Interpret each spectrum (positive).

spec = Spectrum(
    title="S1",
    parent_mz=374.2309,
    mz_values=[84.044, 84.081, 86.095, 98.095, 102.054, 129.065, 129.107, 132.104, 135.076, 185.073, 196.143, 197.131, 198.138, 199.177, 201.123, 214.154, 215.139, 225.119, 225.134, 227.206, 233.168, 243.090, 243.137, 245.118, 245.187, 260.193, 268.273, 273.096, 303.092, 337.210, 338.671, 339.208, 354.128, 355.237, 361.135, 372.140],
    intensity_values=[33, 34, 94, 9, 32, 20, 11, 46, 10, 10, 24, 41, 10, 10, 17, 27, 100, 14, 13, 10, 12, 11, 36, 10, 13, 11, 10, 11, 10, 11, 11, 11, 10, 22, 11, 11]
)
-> Ion formula probably C17H32N3O6+. This scan alone may not settle the call. Estimated probability 0.79. It comes off at 1.5 min.
Possible structures for C17H31N3O6 [M+H]+ (probability): Glu-Ile-Leu, CCC(C)C(NC(=O)C(N)CCC(=O)O)C(=O)NC(CC(C)C)C(=O)O, p=0.05; Glu-Leu-Ile, CCC(C)C(NC(=O)C(CC(C)C)NC(=O)C(N)CCC(=O)O)C(=O)O, p=0.05; Leu-Glu-Leu, CC(C)CC(N)C(=O)NC(CCC(=O)O)C(=O)NC(CC(C)C)C(=O)O, p=0.04; Ile-Glu-Ile, CCC(C)C(N)C(=O)NC(CCC(=O)O)C(=O)NC(C(=O)O)C(C)CC, p=0.04; something else, p=0.82
Peak formulas, by exact mass: 84.044: C4H6NO+; 84.081: C5H10N+; 98.095: C6H12N+; 102.054: C4H8NO2+; 129.065: C5H9N2O2+; 135.076: C4H11N2O3+; 197.131: C15H17+; 201.123: C9H17N2O3+; 214.154: C10H20N3O2+; 215.139: C10H19N2O3+; 225.134: C9H21O6+; 245.118: C15H17O3+; 245.187: C12H25N2O3+

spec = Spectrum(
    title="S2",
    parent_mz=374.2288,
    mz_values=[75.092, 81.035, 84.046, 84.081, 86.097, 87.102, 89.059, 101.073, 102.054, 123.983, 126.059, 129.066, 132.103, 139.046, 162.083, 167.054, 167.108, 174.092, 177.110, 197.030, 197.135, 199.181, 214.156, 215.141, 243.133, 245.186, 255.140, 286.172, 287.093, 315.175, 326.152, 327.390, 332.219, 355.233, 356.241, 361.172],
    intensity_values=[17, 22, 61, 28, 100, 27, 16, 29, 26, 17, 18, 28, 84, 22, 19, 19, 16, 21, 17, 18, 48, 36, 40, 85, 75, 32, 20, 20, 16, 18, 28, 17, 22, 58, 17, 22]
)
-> Ion formula probably C17H32N3O6+. Estimated probability 0.80. It comes off at 1.5 min.
Possible structures for C17H31N3O6 [M+H]+ (probability): Glu-Ile-Leu, CCC(C)C(NC(=O)C(N)CCC(=O)O)C(=O)NC(CC(C)C)C(=O)O, p=0.08; Glu-Leu-Ile, CCC(C)C(NC(=O)C(CC(C)C)NC(=O)C(N)CCC(=O)O)C(=O)O, p=0.07; Leu-Glu-Leu, CC(C)CC(N)C(=O)NC(CCC(=O)O)C(=O)NC(CC(C)C)C(=O)O, p=0.06; Ile-Glu-Ile, CCC(C)C(N)C(=O)NC(CCC(=O)O)C(=O)NC(C(=O)O)C(C)CC, p=0.05; something else, p=0.74
Peak formulas, by exact mass: 75.092: C3H11N2+; 81.035: C5H5O+; 84.046: C4H6NO+; 84.081: C5H10N+; 86.097: C5H12N+; 102.054: C4H8NO2+; 129.066: C5H9N2O2+; 132.103: C6H14NO2+; 167.054: C5H11O6+; 174.092: C11H12NO+; 199.181: C11H23N2O+; 243.133: C11H19N2O4+; 245.186: C12H25N2O3+; 332.219: C15H30N3O5+ (loss of C2H2O)

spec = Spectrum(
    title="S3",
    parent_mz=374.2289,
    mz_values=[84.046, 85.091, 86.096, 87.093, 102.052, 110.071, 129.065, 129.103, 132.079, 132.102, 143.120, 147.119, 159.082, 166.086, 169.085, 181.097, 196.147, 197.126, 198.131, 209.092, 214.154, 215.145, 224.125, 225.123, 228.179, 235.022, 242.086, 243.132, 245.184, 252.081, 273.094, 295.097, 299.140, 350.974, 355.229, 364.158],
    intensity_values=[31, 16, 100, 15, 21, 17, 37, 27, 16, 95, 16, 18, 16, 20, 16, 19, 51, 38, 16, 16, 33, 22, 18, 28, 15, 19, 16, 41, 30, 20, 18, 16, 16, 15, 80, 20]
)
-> Ion formula probably C17H32N3O6+. Estimated probability 0.57. It comes off at 1.4 min.
Possible structures for C17H31N3O6 [M+H]+ (probability): Glu-Ile-Leu, CCC(C)C(NC(=O)C(N)CCC(=O)O)C(=O)NC(CC(C)C)C(=O)O, p=0.08; Ile-Glu-Ile, CCC(C)C(N)C(=O)NC(CCC(=O)O)C(=O)NC(C(=O)O)C(C)CC, p=0.06; Leu-Glu-Leu, CC(C)CC(N)C(=O)NC(CCC(=O)O)C(=O)NC(CC(C)C)C(=O)O, p=0.05; Glu-Leu-Ile, CCC(C)C(NC(=O)C(CC(C)C)NC(=O)C(N)CCC(=O)O)C(=O)O, p=0.04; something else, p=0.77
Peak formulas, by exact mass: 84.046: C4H6NO+; 86.096: C5H12N+; 110.071: C5H8N3+; 129.103: C6H13N2O+; 132.102: C6H14NO2+; 159.082: C11H11O+; 166.086: C9H12NO2+; 169.085: C9H13O3+; 181.097: C9H13N2O2+; 214.154: C10H20N3O2+; 224.125: C7H18N3O5+; 225.123: C11H17N2O3+; 243.132: C11H19N2O4+

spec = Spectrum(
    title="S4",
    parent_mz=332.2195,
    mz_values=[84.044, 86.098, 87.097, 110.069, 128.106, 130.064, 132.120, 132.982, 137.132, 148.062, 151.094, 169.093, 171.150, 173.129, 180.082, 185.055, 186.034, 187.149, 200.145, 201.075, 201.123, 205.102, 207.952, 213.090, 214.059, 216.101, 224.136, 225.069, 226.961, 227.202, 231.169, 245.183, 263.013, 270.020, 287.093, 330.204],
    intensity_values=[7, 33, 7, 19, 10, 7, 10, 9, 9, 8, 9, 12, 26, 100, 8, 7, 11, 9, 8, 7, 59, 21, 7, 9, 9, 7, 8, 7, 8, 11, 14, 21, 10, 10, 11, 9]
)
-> Ion formula probably C15H30N3O5+. Estimated probability 0.80. It comes off at 1.4 min.
Possible structures for C15H29N3O5 [M+H]+ (probability): Thr-Val-Ile, CCC(C)C(NC(=O)C(NC(=O)C(N)C(C)O)C(C)C)C(=O)O, p=0.19; Ser-Leu-Leu, CC(C)CC(NC(=O)C(CC(C)C)NC(=O)C(N)CO)C(=O)O, p=0.16; Ser-Ile-Ile, CCC(C)C(NC(=O)C(NC(=O)C(N)CO)C(C)CC)C(=O)O, p=0.13; Thr-Val-Leu, CC(C)CC(NC(=O)C(NC(=O)C(N)C(C)O)C(C)C)C(=O)O, p=0.07; Ser-Ile-Leu, CCC(C)C(NC(=O)C(N)CO)C(=O)NC(CC(C)C)C(=O)O, p=0.05; something else, p=0.40
Peak formulas, by exact mass: 84.044: C4H6NO+; 86.098: C5H12N+; 128.106: C7H14NO+; 130.064: C9H8N+; 137.132: C10H17+; 171.150: C9H19N2O+; 173.129: C8H17N2O2+; 180.082: C13H10N+; 187.149: C14H19+; 201.123: C9H17N2O3+; 227.202: C14H27O2+; 231.169: C11H23N2O3+

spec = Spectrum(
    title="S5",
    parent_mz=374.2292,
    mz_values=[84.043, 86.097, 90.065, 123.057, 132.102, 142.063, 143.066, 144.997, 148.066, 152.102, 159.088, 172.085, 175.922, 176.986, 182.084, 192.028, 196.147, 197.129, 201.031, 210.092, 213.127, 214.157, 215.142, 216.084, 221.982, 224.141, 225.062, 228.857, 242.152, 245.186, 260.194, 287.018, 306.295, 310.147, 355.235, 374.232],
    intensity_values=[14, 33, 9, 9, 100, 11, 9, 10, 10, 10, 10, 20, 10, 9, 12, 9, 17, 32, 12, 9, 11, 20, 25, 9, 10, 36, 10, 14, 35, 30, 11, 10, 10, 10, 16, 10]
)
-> Ion formula probably C17H32N3O6+. This scan alone may not settle the call. Estimated probability 0.79. It comes off at 1.5 min.
Possible structures for C17H31N3O6 [M+H]+ (probability): Glu-Ile-Leu, CCC(C)C(NC(=O)C(N)CCC(=O)O)C(=O)NC(CC(C)C)C(=O)O, p=0.05; Glu-Leu-Ile, CCC(C)C(NC(=O)C(CC(C)C)NC(=O)C(N)CCC(=O)O)C(=O)O, p=0.05; Leu-Glu-Leu, CC(C)CC(N)C(=O)NC(CCC(=O)O)C(=O)NC(CC(C)C)C(=O)O, p=0.04; Ile-Glu-Ile, CCC(C)C(N)C(=O)NC(CCC(=O)O)C(=O)NC(C(=O)O)C(C)CC, p=0.04; something else, p=0.82
Peak formulas, by exact mass: 84.043: C4H6NO+; 86.097: C5H12N+; 123.057: C6H7N2O+; 132.102: C6H14NO2+; 152.102: C4H14N3O3+; 197.129: C10H17N2O2+; 213.127: C15H17O+; 215.142: C15H19O+; 245.186: C12H25N2O3+; 374.232: C17H32N3O6+ precursor

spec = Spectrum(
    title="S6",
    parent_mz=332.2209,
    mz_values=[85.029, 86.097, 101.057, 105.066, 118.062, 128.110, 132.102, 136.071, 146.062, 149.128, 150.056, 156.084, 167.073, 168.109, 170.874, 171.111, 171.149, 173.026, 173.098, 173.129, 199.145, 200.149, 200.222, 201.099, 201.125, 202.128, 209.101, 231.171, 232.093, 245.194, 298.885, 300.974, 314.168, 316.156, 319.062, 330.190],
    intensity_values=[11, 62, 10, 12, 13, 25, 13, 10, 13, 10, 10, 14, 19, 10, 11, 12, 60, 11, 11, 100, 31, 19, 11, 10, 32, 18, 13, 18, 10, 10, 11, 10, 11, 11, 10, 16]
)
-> Ion formula probably C15H30N3O5+. This scan alone may not settle the call. Estimated probability 0.71. It comes off at 1.5 min.
Possible structures for C15H29N3O5 [M+H]+ (probability): Ser-Ile-Ile, CCC(C)C(NC(=O)C(NC(=O)C(N)CO)C(C)CC)C(=O)O, p=0.09; Thr-Val-Ile, CCC(C)C(NC(=O)C(NC(=O)C(N)C(C)O)C(C)C)C(=O)O, p=0.07; Ser-Leu-Leu, CC(C)CC(NC(=O)C(CC(C)C)NC(=O)C(N)CO)C(=O)O, p=0.06; Ser-Ile-Leu, CCC(C)C(NC(=O)C(N)CO)C(=O)NC(CC(C)C)C(=O)O, p=0.06; Ser-Leu-Ile, CCC(C)C(NC(=O)C(CC(C)C)NC(=O)C(N)CO)C(=O)O, p=0.03; something else, p=0.69
Peak formulas, by exact mass: 85.029: C4H5O2+; 86.097: C5H12N+; 105.066: C3H9N2O2+; 132.102: C6H14NO2+; 136.071: C3H10N3O3+; 149.128: C6H17N2O2+; 150.056: C8H8NO2+; 171.149: C9H19N2O+; 173.129: C8H17N2O2+; 199.145: C10H19N2O2+; 201.125: C9H17N2O3+; 231.171: C11H23N2O3+; 232.093: C8H14N3O5+

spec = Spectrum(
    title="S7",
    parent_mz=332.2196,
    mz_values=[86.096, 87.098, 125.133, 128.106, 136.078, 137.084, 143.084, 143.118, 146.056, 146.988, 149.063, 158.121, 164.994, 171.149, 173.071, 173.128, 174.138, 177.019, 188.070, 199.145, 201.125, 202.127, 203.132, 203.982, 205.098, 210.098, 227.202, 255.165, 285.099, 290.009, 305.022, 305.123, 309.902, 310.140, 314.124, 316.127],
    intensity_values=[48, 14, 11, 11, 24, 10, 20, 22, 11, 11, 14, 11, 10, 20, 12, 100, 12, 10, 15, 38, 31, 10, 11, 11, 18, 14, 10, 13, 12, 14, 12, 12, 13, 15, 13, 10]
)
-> Ion formula probably C15H30N3O5+. This scan alone may not settle the call. Estimated probability 0.76. It comes off at 1.5 min.
Possible structures for C15H29N3O5 [M+H]+ (probability): Ser-Ile-Ile, CCC(C)C(NC(=O)C(NC(=O)C(N)CO)C(C)CC)C(=O)O, p=0.10; Thr-Val-Ile, CCC(C)C(NC(=O)C(NC(=O)C(N)C(C)O)C(C)C)C(=O)O, p=0.08; Ser-Leu-Leu, CC(C)CC(NC(=O)C(CC(C)C)NC(=O)C(N)CO)C(=O)O, p=0.07; Ser-Ile-Leu, CCC(C)C(NC(=O)C(N)CO)C(=O)NC(CC(C)C)C(=O)O, p=0.07; Ser-Leu-Ile, CCC(C)C(NC(=O)C(CC(C)C)NC(=O)C(N)CO)C(=O)O, p=0.04; something else, p=0.64
Peak formulas, by exact mass: 86.096: C5H12N+; 125.133: C9H17+; 128.106: C7H14NO+; 143.118: C7H15N2O+; 146.056: C4H8N3O3+; 171.149: C9H19N2O+; 173.071: C10H9N2O+; 173.128: C8H17N2O2+; 177.019: C9H5O4+; 199.145: C10H19N2O2+; 201.125: C9H17N2O3+; 227.202: C14H27O2+

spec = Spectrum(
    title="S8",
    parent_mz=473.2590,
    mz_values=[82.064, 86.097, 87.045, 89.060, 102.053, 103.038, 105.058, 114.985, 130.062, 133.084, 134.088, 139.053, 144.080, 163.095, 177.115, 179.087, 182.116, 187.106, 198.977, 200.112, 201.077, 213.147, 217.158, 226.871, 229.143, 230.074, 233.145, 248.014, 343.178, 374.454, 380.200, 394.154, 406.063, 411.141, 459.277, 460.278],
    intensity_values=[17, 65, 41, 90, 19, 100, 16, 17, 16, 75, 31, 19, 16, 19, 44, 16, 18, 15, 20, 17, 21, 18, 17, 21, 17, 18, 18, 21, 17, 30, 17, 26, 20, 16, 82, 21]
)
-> By mass alone: 103.038 C4H7O3+, 89.060 C4H9O2+, 87.045 C4H7O2+, 86.097 C5H12N+. Often a marker: 89.060 (polyethylene glycol unit), 86.097 (leucine or isoleucine immonium); isomers are possible. It comes off at 1.5 min.

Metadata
Source: Homo sapiens
Instrument: maXis
Run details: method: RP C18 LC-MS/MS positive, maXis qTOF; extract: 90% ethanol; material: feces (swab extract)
Study: AMG 500 antibiotics 09222016
Accession: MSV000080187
